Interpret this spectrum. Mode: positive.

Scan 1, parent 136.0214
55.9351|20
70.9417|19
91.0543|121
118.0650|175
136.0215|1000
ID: Ion formula probably C7H6NS+. Elutes at 2.6 min.

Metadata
Mass spectrometer: Q Exactive
Run type: blank
Dataset: Fecal characterization test dataset
